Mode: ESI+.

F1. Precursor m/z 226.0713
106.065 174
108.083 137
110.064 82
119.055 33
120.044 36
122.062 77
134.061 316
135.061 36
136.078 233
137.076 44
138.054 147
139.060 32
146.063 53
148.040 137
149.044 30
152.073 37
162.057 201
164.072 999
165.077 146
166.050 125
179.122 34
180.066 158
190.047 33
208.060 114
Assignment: Ion formula C10H12NO5+; adduct and structure open. This scan alone may not settle the call. Much of the strong signal is not assigned to this ion. Retention time: 2.6 min.

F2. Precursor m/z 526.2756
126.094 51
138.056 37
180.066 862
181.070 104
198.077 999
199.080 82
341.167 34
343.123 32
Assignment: Tentative composition C28H41NNaO7+. (p = 0.57). Retention time: 2.9 min.
Assigned peaks: 180.066: C9H10NO3+; 198.077: C9H12NO4+

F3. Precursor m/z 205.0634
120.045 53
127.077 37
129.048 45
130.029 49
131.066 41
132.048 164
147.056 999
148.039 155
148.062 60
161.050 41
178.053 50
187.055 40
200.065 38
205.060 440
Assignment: Likely calcium adduct ion: CaC9H13N2O+. (p = 0.60). Retention time: 2.1 min.

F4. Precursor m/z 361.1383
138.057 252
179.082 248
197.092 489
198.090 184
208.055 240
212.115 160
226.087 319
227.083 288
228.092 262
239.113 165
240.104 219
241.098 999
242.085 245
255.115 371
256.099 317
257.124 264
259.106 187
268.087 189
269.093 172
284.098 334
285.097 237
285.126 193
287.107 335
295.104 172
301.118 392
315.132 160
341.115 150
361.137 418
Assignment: C18H21N2O6+; most likely C18H20N2O6 as [M+H]+. No structure assigned. This scan alone may not settle the call. (p = 0.72). Retention time: 3.2 min.
Assigned peaks: 179.082: C9H11N2O2+; 197.092: C9H13N2O3+; 198.090: C10H14O4+•; 226.087: C14H12NO2+; 240.104: C15H14NO2+; 241.098: C14H13N2O2+; 242.085: C17H10N2+•; 255.115: C15H15N2O2+; 259.106: C11H17NO6+•; 269.093: C15H13N2O3+ (loss of C3H8O3); 285.126: C16H17N2O3+ (loss of C2H4O3); 301.118: C16H17N2O4+ (loss of C2H4O2); 361.137: C18H21N2O6+ (precursor)

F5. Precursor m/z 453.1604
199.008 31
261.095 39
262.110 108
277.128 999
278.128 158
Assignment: C19H25N4O9+; most likely C19H24N4O9 as [M+H]+. No structure assigned. Likely class: Organooxygen compounds. (p = 0.89). Retention time: 0.6 min.
Assigned peaks: 262.110: C17H14N2O+•; 277.128: C12H21O7+; 278.128: C14H18N2O4+•

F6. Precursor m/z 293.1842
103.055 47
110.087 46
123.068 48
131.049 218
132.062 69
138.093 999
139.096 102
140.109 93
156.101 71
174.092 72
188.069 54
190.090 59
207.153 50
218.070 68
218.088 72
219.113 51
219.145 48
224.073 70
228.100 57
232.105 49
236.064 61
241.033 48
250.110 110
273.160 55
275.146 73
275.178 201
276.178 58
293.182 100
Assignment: Tentative composition C16H25N2O3+. Much of the strong signal is not assigned to this ion. Retention time: 3.2 min.

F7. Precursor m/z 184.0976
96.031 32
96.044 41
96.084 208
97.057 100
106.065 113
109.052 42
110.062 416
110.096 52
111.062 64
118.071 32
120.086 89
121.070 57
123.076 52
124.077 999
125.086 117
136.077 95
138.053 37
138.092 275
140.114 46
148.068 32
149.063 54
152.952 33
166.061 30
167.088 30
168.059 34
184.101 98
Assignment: Mass differences fit CH2O2 to 138.092, C2H4O2 to 124.077. Fragments with one fitting formula: 138.092 C8H12NO+, 136.077 C8H10NO+, 110.096 C7H12N+, 106.065 C7H8N+. No formula scored well. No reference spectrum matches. Retention time: 2.7 min.

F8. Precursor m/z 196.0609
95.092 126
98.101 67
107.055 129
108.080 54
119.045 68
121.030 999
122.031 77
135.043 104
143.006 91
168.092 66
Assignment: Ion formula C9H10NO4+; adduct and structure open. This scan alone may not settle the call. Much of the strong signal is not assigned to this ion. Retention time: 0.8 min.

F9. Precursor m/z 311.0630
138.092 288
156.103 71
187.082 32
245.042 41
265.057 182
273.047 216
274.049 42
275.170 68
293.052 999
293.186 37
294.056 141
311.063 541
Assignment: Fragments with one fitting formula: 156.103 C8H14NO2+. No formula scored well. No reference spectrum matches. Retention time: 3.2 min.

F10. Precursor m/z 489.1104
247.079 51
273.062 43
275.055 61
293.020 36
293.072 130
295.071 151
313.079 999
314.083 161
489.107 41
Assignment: Tentative composition C20H20F3N2O9+. (p = 0.53). Retention time: 2.6 min.
Candidates for C20H19F3N2O9 [M+H]+, with the chance of each: Cc1c(Nc2ncc(O)cc2C(=O)OC2OC(C(=O)O)C(O)C(O)C2O)cccc1C(F)(F)F (14%); other (86%)
Assigned peaks: 275.055: C14H11O6+; 293.072: C17H10FN2O2+

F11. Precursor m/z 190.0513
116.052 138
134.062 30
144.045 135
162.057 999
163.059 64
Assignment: Tentative composition C7H12NO3S+. This scan alone may not settle the call. Retention time: 1.2 min.

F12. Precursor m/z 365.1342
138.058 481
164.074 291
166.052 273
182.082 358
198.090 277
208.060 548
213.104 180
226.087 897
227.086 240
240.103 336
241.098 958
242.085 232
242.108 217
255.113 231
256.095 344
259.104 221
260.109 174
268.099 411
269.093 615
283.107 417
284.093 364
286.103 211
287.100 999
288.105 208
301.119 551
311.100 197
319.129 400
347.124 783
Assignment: C17H21N2O7+; most likely C17H20N2O7 as [M+H]+. No structure assigned. (p = 0.83). Retention time: 2.7 min.
Assigned peaks: 182.082: C9H12NO3+; 208.060: C10H10NO4+; 213.104: C13H13N2O+; 226.087: C14H12NO2+; 240.103: C15H14NO2+; 241.098: C14H13N2O2+; 255.113: C15H15N2O2+; 256.095: C12H16O6+•; 268.099: C16H14NO3+ (loss of CH7NO4); 269.093: C15H13N2O3+ (loss of C2H8O4); 283.107: C16H15N2O3+ (loss of CH6O4); 284.093: C16H14NO4+ (loss of CH7NO3); 287.100: C12H17NO7+•; 301.119: C16H17N2O4+ (loss of CH2O2 + H2O); 311.100: C14H17NO7+•; 319.129: C16H19N2O5+ (loss of CH2O2); 347.124: C17H19N2O6+ (loss of H2O)

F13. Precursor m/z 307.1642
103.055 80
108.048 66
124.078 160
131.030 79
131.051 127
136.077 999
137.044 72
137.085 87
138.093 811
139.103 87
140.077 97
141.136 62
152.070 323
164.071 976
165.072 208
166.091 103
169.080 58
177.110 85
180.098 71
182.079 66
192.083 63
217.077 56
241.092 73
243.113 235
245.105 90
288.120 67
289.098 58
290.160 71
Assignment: Tentative composition C16H23N2O4+. This ion alone may not settle the call. Much of the strong signal is not assigned to this ion. Retention time: 3.2 min.

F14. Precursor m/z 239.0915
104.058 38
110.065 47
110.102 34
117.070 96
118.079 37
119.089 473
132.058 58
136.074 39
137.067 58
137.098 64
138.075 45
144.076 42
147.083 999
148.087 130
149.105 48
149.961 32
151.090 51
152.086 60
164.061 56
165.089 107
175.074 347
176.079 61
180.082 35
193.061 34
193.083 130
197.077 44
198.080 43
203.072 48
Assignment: Ion formula C12H15O5+; adduct and structure open. This scan alone may not settle the call. Much of the strong signal is not assigned to this ion. Retention time: 2.7 min.

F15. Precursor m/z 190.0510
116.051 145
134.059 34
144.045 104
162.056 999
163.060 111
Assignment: Mass differences fit CO to 162.056, C2H2O3 to 116.051. No formula scored well. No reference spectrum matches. Retention time: 1.5 min.

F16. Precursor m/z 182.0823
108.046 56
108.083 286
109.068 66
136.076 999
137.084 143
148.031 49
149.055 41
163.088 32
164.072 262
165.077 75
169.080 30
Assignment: Mass differences fit H2O to 164.072, C2H2O3 to 108.083. Fragments with one fitting formula: 108.046 C6H6NO+. No formula scored well. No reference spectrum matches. Retention time: 3.0 min.

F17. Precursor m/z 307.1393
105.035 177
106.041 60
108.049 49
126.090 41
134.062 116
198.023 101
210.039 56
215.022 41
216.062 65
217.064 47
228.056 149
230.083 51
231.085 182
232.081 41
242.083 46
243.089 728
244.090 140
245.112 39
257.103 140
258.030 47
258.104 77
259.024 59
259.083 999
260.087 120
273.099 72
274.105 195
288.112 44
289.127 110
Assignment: C14H19N4O4+; most likely C14H18N4O4 as [M+H]+. No structure assigned. Likely class: Phenol ethers. This scan alone may not settle the call. (p = 0.88). Retention time: 1.6 min.
Candidates for C14H18N4O4 [M+H]+, with the chance of each: Trimethoprim impurity c, COc1cc(C(O)c2cnc(N)nc2N)cc(OC)c1OC (15%); COc1cc(OC)c(C(O)c2cnc(N)nc2N)cc1OC (in silico) (9%); other (76%)
Assigned peaks: 105.035: C7H5O+; 230.083: C13H12NO3+ (loss of CH7N3O); 243.089: C12H11N4O2+ (loss of C2H8O2); 257.103: C13H13N4O2+ (loss of CH6O2); 259.083: C12H11N4O3+ (loss of C2H8O); 273.099: C13H13N4O3+ (loss of CH6O)

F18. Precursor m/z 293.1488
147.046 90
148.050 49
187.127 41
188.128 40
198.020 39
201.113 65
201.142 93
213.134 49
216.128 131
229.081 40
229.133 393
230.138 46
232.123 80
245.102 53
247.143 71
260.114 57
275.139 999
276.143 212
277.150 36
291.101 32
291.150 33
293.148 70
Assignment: C15H21N2O4+; most likely C15H20N2O4 as [M+H]+. No structure assigned. (p = 0.80). Retention time: 2.5 min.
Assigned peaks: 188.128: C9H18NO3+; 201.113: C10H17O4+ (loss of C5H4N2); 275.139: C15H19N2O3+ (loss of H2O); 293.148: C15H21N2O4+ (precursor)

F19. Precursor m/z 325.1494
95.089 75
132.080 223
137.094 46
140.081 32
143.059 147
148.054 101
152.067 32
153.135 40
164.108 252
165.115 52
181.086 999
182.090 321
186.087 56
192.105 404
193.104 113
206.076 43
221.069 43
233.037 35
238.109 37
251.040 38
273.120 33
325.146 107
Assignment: Tentative composition C14H21N4O5+. This scan alone may not settle the call. Retention time: 2.4 min.

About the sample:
Source given for the study: animalia
Instrument: maXis
Preparation in this study: Bile extracts, positive mode LC-MS/MS on a Bruker maXis instrument.
Method: positive mode LC-MS/MS, maXis
Material: bile
Title: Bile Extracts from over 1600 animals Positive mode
